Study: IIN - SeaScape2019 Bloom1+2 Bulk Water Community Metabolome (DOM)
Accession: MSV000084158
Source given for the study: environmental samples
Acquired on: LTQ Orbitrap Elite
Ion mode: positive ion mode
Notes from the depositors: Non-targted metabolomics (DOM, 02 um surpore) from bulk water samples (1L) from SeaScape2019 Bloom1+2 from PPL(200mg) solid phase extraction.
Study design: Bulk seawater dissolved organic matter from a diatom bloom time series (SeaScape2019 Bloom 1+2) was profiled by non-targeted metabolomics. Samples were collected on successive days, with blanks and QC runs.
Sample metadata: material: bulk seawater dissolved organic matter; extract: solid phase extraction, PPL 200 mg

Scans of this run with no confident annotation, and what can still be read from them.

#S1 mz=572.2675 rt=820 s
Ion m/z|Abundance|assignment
131.0699|100|C6H11O3+
382.1540|51|
296.1170|40|
59.0487|31|C3H7O+
117.0904|31|C6H13O2+
381.1522|31|C19H25O8+ (loss of C8H17NO4)
295.1164|27|C15H19O6+
468.1887|26|
402.2473|20|C20H36NO7+ (loss of C7H6O5)
314.1287|19|C22H18O2+•
189.1124|19|C9H17O4+
486.2027|19|
115.0757|18|C6H11O2+
400.1655|18|
Assignment: Ion formula probably C27H42NO12+. This scan alone may not settle the call.

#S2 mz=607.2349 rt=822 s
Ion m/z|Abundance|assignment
295.1169|100|C15H19O6+
193.0491|28|C10H9O4+
149.0230|23|C8H5O3+
255.0858|15|C12H15O6+
189.0542|12|C11H9O3+
385.0910|10|
429.1168|8|
443.1325|8|
473.1430|7|
607.2355|6|C28H40NaO13+ (precursor)
341.0648|5|
281.1013|5|C14H17O6+
233.0802|5|C13H13O4+
Assignment: Ion formula probably C28H40NaO13+. This scan alone may not settle the call.

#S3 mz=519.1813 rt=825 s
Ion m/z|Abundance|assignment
519.1824|100|C24H32NaO11+ (precursor)
403.1715|30|C20H28NaO7+ (loss of C4H4O4)
295.1168|29|C15H19O6+
207.0646|29|C11H11O4+
149.0229|16|C8H5O3+
305.0985|12|C14H18NaO6+
403.1003|10|
255.0850|8|C12H15O6+
193.0491|7|C10H9O4+
189.0543|5|C11H9O3+
421.1829|2|C20H30NaO8+ (loss of C4H2O3)
385.0895|2|C18H18NaO8+ (loss of C6H14O3)
233.0790|2|
341.0635|2|
Assignment: C24H32NaO11+; most likely C24H32O11 as [M+Na]+. No structure assigned. This scan alone may not settle the call.

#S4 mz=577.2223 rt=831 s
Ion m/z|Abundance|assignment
577.2241|100|C27H38NaO12+ (precursor)
461.1407|30|C21H26NaO10+ (loss of C6H12O2)
323.1479|13|C17H23O6+
363.1404|11|C17H24NaO7+
375.1400|6|C18H24NaO7+
255.0838|4|C10H16NaO6+
193.0492|3|C10H9O4+
491.1489|3|
149.0229|3|C8H5O3+
225.0727|2|C9H14NaO5+
227.0524|2|C8H12NaO6+
505.3350|2|
345.1283|1|
Assignment: C27H38NaO12+; most likely C27H38O12 as [M+Na]+. No structure assigned.

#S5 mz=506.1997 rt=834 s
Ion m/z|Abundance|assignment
193.0492|100|C10H9O4+
279.1219|83|C15H19O5+
385.0892|54|
471.1643|45|C25H27O9+ (loss of H2O + NH3)
149.0227|29|C8H5O3+
341.0657|19|
163.1117|17|C11H15O+
403.1045|14|
168.8962|9|
502.3967|7|
297.2642|7|
499.5201|7|
419.4125|7|
83.0627|6|
Assignment: Ion formula probably C25H32NO10+. This ion alone may not settle the call.

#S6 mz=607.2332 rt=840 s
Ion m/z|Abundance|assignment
607.2332|100|C28H40NaO13+ (precursor)
491.1508|36|C22H28NaO11+ (loss of C6H12O2)
375.1399|29|C18H24NaO7+
295.1166|19|C15H19O6+
403.1712|15|C20H28NaO7+
255.0836|11|C10H16NaO6+
193.0486|7|C10H9O4+
353.1559|5|C16H26NaO7+
305.0988|4|C14H18NaO6+
277.0674|4|C12H14NaO6+
189.0540|4|C11H9O3+
149.0229|3|C8H5O3+
227.0522|3|C8H12NaO6+
325.1273|2|C16H21O7+
Assignment: C28H40NaO13+; most likely C28H40O13 as [M+Na]+. No structure assigned.

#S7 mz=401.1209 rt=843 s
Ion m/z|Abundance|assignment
149.0229|100|C8H5O3+
235.0959|50|C13H15O4+ (loss of C8H6O4)
69.0694|13|C5H9+
383.1108|10|C21H19O7+ (loss of H2O)
401.1168|10|
217.0845|8|C13H13O3+ (loss of C8H8O5)
167.0335|4|C8H7O4+
Assignment: Tentatively CC(C)(COC(=O)c1ccc(C(=O)O)cc1)COC(=O)c1ccc(C(=O)O)cc1 or a related isomer (C21H20O8, [M+H]+).
Candidates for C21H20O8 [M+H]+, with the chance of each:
- 20% CC(C)(COC(=O)c1ccc(C(=O)O)cc1)COC(=O)c1ccc(C(=O)O)cc1
- 12% CC(C)(COC(=O)c1ccccc1C(=O)O)COC(=O)c1ccccc1C(=O)O
- 9% CC(C)(COC(=O)c1cccc(C(=O)O)c1)COC(=O)c1cccc(C(=O)O)c1
- 5% 4-[5-(4-carboxybenzoyl)oxypentoxycarbonyl]benzoic acid, O=C(O)c1ccc(C(=O)OCCCCCOC(=O)c2ccc(C(=O)O)cc2)cc1
- 54% none of these

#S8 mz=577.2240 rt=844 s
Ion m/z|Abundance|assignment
577.2247|100|C27H38NaO12+ (precursor)
227.0520|23|C8H12NaO6+
461.1404|22|C21H26NaO10+ (loss of C6H12O2)
281.1011|11|C14H17O6+
505.3331|10|
279.1212|9|C15H19O5+
429.1170|9|
149.0226|8|C8H5O3+
351.1790|7|C19H27O6+
473.1438|7|
385.0905|6|
193.0493|5|C10H9O4+
255.0842|4|
341.0650|2|
Assignment: C27H38NaO12+; most likely C27H38O12 as [M+Na]+. No structure assigned. This scan alone may not settle the call.
